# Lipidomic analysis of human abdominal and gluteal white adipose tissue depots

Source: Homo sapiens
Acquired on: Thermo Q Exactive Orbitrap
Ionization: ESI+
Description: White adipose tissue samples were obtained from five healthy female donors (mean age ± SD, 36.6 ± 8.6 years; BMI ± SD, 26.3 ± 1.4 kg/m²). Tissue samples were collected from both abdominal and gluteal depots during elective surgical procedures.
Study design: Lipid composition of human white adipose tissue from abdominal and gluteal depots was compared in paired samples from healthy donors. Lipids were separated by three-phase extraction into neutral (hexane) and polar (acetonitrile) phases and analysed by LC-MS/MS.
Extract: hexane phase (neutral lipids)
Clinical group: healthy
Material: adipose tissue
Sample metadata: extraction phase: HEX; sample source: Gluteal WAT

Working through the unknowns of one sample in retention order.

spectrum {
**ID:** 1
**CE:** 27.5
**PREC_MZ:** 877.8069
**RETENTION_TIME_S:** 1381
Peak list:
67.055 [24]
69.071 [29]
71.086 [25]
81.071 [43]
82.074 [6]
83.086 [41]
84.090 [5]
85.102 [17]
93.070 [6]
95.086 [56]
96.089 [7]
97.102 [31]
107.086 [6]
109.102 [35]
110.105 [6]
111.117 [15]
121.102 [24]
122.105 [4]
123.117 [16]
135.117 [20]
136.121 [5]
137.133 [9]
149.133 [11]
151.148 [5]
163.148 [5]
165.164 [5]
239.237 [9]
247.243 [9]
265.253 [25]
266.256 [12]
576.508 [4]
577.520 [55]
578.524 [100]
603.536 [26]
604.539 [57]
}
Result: Ion formula C55H106NO6+; adduct and structure open. The selected precursor is its M+1 isotope peak.

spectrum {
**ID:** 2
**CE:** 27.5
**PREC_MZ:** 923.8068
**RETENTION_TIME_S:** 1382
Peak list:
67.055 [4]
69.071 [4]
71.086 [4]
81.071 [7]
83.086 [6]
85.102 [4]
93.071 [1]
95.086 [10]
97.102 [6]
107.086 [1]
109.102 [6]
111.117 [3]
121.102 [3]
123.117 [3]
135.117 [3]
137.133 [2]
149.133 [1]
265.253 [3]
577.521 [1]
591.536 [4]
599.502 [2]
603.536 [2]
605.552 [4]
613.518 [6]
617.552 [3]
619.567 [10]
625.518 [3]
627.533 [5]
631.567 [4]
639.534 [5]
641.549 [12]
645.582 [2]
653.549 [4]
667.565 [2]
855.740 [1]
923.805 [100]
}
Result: Ion C58H108NaO6+, likely [M+Na]+ of C58H108O6; structure open. Likely class: Glycerolipids.
Peaks: 67.055 C5H7+; 69.071 C5H9+; 71.086 C5H11+; 81.071 C6H9+; 83.086 C6H11+; 85.102 C6H13+; 93.071 C7H9+; 95.086 C7H11+; 97.102 C7H13+; 107.086 C8H11+; 109.102 C8H13+; 111.117 C8H15+; 265.253 C18H33O+; 599.502 C37H68NaO4+; 613.518 C38H70NaO4+; 619.567 C38H76NaO4+; 625.518 C39H70NaO4+; 627.533 C39H72NaO4+; 631.567 C39H76NaO4+; 639.534 C40H72NaO4+; 641.549 C40H74NaO4+; 653.549 C41H74NaO4+; 667.565 C42H76NaO4+; 923.805 precursor

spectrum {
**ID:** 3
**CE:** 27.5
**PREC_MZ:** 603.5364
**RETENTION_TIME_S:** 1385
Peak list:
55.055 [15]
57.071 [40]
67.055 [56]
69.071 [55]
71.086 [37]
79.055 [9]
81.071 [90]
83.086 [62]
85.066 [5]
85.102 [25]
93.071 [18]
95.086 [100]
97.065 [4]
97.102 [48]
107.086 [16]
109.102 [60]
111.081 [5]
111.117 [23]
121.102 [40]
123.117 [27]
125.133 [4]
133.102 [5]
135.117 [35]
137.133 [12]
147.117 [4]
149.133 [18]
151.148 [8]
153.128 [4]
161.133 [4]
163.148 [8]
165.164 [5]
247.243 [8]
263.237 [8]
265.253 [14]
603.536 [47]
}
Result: Best ion formula, uncertain: C39H71O4+.
Peaks: 55.055 C4H7+; 57.071 C4H9+; 67.055 C5H7+; 69.071 C5H9+; 71.086 C5H11+; 79.055 C6H7+; 81.071 C6H9+; 83.086 C6H11+; 85.066 C5H9O+; 85.102 C6H13+; 93.071 C7H9+; 95.086 C7H11+; 97.065 C6H9O+; 97.102 C7H13+; 107.086 C8H11+; 109.102 C8H13+; 111.081 C7H11O+; 111.117 C8H15+; 125.133 C9H17+; 133.102 C10H13+; 147.117 C11H15+; 151.148 C11H19+; 153.128 C10H17O+; 161.133 C12H17+; 163.148 C12H19+; 165.164 C12H21+; 247.243 C18H31+; 263.237 C18H31O+; 265.253 C18H33O+; 603.536 precursor

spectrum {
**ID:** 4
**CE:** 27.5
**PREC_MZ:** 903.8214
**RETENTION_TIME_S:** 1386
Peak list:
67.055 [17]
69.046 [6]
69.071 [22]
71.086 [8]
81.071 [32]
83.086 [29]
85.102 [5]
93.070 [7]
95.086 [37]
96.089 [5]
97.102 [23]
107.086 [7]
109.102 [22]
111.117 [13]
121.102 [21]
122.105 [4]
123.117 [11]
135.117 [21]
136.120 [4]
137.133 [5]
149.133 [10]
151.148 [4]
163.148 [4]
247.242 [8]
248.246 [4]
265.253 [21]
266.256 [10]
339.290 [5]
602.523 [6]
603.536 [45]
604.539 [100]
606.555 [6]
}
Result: Ion formula C57H108NO6+; adduct and structure open. The selected precursor is its M+1 isotope peak.

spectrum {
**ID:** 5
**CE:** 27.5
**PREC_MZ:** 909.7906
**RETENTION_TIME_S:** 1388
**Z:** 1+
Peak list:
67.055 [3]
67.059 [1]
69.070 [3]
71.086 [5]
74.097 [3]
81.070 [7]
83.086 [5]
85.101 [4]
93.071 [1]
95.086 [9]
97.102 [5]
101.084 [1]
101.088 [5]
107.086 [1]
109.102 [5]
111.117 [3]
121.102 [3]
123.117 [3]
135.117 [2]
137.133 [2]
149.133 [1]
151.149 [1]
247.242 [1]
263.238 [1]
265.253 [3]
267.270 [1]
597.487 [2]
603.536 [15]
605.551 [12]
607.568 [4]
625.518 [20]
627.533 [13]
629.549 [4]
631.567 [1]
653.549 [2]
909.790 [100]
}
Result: Ion C57H106NaO6+, likely [M+Na]+ of C57H106O6; structure open.
Peaks: 67.055 C5H7+; 69.070 C5H9+; 71.086 C5H11+; 81.070 C6H9+; 83.086 C6H11+; 85.101 C6H13+; 93.071 C7H9+; 95.086 C7H11+; 97.102 C7H13+; 107.086 C8H11+; 109.102 C8H13+; 111.117 C8H15+; 151.149 C11H19+; 247.242 C18H31+; 263.238 C18H31O+; 265.253 C18H33O+; 267.270 C18H35O+; 597.487 C37H66NaO4+; 625.518 C39H70NaO4+; 627.533 C39H72NaO4+; 629.549 C39H74NaO4+; 653.549 C41H74NaO4+; 909.790 precursor

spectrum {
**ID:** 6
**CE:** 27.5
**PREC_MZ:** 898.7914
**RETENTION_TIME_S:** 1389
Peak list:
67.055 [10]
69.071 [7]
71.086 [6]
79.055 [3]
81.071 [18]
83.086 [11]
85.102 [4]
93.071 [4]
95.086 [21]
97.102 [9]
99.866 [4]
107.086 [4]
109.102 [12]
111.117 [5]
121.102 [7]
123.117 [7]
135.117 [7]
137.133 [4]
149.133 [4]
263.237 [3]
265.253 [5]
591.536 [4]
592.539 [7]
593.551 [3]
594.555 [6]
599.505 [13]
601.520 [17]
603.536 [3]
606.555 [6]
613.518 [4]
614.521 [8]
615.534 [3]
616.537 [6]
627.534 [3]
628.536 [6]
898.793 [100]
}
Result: Best ion formula, uncertain: C56H106NaO6+.

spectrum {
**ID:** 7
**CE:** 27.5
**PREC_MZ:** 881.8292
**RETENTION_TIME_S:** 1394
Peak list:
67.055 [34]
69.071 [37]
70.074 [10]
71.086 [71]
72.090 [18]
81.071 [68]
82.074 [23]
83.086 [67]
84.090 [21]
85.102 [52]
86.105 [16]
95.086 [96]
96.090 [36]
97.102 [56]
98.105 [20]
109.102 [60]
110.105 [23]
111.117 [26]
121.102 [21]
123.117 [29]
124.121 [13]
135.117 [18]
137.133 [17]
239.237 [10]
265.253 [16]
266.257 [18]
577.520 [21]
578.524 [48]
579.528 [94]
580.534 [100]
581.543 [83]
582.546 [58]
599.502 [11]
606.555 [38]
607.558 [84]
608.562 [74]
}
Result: Best ion formula, uncertain: C54H109N2O6+. Another ion of the same compound would help confirm this.
Peaks: 67.055 C5H7+; 69.071 C5H9+; 71.086 C5H11+; 81.071 C6H9+; 83.086 C6H11+; 85.102 C6H13+; 95.086 C7H11+; 97.102 C7H13+; 109.102 C8H13+; 111.117 C8H15+; 239.237 C16H31O+; 265.253 C18H33O+; 580.534 C36H70NO4+; 599.502 C34H67N2O6+

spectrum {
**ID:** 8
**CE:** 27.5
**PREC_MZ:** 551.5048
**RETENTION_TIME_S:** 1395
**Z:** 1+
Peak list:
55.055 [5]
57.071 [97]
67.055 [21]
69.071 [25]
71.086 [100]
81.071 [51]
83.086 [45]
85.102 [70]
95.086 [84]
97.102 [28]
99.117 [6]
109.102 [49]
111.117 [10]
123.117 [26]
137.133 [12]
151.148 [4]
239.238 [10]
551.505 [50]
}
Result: Best ion formula, uncertain: C35H67O4+.
Peaks: 55.055 C4H7+; 57.071 C4H9+; 67.055 C5H7+; 69.071 C5H9+; 71.086 C5H11+; 81.071 C6H9+; 83.086 C6H11+; 85.102 C6H13+; 95.086 C7H11+; 97.102 C7H13+; 99.117 C7H15+; 109.102 C8H13+; 111.117 C8H15+; 151.148 C11H19+; 239.238 C16H31O+; 551.505 precursor

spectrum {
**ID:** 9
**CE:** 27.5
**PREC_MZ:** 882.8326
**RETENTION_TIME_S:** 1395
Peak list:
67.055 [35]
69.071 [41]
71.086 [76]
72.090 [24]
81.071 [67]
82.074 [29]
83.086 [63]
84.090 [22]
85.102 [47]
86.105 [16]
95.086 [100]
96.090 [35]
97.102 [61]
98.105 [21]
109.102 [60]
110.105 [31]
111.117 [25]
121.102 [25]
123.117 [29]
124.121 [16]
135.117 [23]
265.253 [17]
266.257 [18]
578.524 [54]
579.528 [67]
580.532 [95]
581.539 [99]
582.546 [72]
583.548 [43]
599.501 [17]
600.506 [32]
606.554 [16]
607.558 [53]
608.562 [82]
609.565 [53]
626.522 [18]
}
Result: Small ions: 111.117 C8H15+, 109.102 C8H13+, 97.102 C7H13+, 95.086 C7H11+, 85.102 C6H13+, 83.086 C6H11+, 81.071 C6H9+, 71.086 C5H11+, 69.071 C5H9+, 67.055 C5H7+.

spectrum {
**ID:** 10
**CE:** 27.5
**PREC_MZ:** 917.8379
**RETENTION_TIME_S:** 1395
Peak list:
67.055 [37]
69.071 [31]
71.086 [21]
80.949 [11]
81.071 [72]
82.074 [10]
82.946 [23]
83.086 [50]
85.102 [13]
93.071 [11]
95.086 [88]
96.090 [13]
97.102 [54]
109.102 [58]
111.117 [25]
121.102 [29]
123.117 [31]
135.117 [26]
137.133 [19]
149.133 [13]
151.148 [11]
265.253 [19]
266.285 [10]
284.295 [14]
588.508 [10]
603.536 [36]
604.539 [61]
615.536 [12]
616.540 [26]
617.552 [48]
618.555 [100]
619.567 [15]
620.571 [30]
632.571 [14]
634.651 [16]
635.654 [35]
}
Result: Ion formula C58H110NO6+; adduct and structure open. The selected precursor is its M+1 isotope peak.

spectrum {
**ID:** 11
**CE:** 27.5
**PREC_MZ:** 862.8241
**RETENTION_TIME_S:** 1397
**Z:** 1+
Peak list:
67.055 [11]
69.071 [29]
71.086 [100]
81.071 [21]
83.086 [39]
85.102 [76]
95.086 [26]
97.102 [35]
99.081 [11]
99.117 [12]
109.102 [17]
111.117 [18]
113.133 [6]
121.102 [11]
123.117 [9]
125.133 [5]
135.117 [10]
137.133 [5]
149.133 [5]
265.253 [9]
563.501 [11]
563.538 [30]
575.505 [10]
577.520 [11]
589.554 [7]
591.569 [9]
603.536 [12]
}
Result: Best ion formula, uncertain: C55H108NO5+.
Peaks: 67.055 C5H7+; 69.071 C5H9+; 71.086 C5H11+; 81.071 C6H9+; 83.086 C6H11+; 85.102 C6H13+; 95.086 C7H11+; 97.102 C7H13+; 99.081 C6H11O+; 99.117 C7H15+; 109.102 C8H13+; 111.117 C8H15+; 113.133 C8H17+; 125.133 C9H17+; 265.253 C18H33O+; 577.520 C37H69O4+

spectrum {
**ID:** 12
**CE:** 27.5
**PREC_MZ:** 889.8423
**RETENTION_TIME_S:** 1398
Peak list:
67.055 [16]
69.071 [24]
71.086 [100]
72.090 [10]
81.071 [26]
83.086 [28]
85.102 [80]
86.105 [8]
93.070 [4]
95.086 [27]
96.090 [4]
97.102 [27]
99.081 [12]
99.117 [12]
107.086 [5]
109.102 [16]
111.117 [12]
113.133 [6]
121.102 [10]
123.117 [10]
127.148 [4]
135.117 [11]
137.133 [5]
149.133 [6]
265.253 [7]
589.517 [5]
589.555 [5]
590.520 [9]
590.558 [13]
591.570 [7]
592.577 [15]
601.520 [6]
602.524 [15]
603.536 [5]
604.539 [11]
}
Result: Best ion formula, uncertain: C57H110NO5+.

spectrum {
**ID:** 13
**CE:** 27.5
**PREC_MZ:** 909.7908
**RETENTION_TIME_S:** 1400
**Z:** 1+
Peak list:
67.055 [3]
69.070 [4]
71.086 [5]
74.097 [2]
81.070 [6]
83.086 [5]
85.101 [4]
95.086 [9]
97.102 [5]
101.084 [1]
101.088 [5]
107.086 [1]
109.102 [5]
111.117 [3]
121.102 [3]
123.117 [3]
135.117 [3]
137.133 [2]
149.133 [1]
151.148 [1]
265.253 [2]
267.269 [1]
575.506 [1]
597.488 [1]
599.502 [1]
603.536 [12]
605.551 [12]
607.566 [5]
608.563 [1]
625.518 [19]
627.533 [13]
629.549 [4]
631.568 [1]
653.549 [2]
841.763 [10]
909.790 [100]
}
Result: Best ion formula, uncertain: C57H106NaO6+.
Peaks: 67.055 C5H7+; 69.070 C5H9+; 71.086 C5H11+; 81.070 C6H9+; 83.086 C6H11+; 85.101 C6H13+; 95.086 C7H11+; 97.102 C7H13+; 107.086 C8H11+; 109.102 C8H13+; 111.117 C8H15+; 151.148 C11H19+; 265.253 C18H33O+; 267.269 C18H35O+; 575.506 C37H67O4+; 597.488 C37H66NaO4+; 599.502 C37H68NaO4+; 607.566 C37H76NaO4+; 625.518 C39H70NaO4+; 627.533 C39H72NaO4+; 629.549 C39H74NaO4+; 653.549 C41H74NaO4+; 841.763 C53H102NaO5+ (loss of C4H4O); 909.790 precursor

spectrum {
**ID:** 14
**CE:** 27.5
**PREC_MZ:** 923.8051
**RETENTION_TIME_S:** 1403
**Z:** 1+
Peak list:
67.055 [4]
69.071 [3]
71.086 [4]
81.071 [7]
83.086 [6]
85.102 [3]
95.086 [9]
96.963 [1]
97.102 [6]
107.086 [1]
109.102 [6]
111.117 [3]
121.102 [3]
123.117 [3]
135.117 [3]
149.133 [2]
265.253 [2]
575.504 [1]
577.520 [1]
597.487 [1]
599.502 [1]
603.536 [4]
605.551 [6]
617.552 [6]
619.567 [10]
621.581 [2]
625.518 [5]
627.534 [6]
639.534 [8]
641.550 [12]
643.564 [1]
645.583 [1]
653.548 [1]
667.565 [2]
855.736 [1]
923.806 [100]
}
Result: Ion C58H108NaO6+, likely [M+Na]+ of C58H108O6; structure open. Likely class: Glycerolipids.
Peaks: 67.055 C5H7+; 69.071 C5H9+; 71.086 C5H11+; 81.071 C6H9+; 83.086 C6H11+; 85.102 C6H13+; 95.086 C7H11+; 97.102 C7H13+; 107.086 C8H11+; 109.102 C8H13+; 111.117 C8H15+; 265.253 C18H33O+; 575.504 C35H68NaO4+; 597.487 C37H66NaO4+; 599.502 C37H68NaO4+; 621.581 C38H78NaO4+; 625.518 C39H70NaO4+; 627.534 C39H72NaO4+; 639.534 C40H72NaO4+; 641.550 C40H74NaO4+; 667.565 C42H76NaO4+; 923.806 precursor

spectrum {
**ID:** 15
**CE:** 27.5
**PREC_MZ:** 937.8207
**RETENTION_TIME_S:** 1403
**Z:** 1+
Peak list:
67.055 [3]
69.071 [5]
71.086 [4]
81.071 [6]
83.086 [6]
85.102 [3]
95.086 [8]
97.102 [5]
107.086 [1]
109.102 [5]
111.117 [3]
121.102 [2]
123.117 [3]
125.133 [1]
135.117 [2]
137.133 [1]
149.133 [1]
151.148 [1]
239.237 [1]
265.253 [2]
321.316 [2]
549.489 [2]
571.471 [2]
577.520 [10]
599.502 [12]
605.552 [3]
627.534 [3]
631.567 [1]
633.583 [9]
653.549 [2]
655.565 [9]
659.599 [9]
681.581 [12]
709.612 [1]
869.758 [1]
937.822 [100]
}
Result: Best ion formula, uncertain: C59H110NaO6+.
Peaks: 67.055 C5H7+; 69.071 C5H9+; 71.086 C5H11+; 81.071 C6H9+; 83.086 C6H11+; 85.102 C6H13+; 95.086 C7H11+; 97.102 C7H13+; 107.086 C8H11+; 109.102 C8H13+; 111.117 C8H15+; 125.133 C9H17+; 151.148 C11H19+; 239.237 C16H31O+; 265.253 C18H33O+; 321.316 C22H41O+; 571.471 C35H64NaO4+; 599.502 C37H68NaO4+; 627.534 C39H72NaO4+; 653.549 C41H74NaO4+; 655.565 C41H76NaO4+; 681.581 C43H78NaO4+; 709.612 C45H82NaO4+; 937.822 precursor

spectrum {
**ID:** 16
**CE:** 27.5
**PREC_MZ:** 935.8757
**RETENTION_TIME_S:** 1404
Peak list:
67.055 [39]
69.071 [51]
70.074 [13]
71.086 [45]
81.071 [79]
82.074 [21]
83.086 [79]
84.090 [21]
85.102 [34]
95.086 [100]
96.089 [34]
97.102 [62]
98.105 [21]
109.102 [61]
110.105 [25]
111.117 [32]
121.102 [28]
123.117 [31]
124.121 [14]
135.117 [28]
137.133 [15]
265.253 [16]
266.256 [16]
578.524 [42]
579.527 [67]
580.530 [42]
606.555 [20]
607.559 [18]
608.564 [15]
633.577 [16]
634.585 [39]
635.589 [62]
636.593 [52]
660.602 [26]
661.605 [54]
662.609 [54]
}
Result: Best ion formula, uncertain: C58H115N2O6+. Another ion of the same compound would help confirm this.
Peaks: 67.055 C5H7+; 69.071 C5H9+; 71.086 C5H11+; 81.071 C6H9+; 83.086 C6H11+; 85.102 C6H13+; 95.086 C7H11+; 97.102 C7H13+; 109.102 C8H13+; 111.117 C8H15+; 265.253 C18H33O+; 608.564 C38H74NO4+; 661.605 C42H79NO4+•
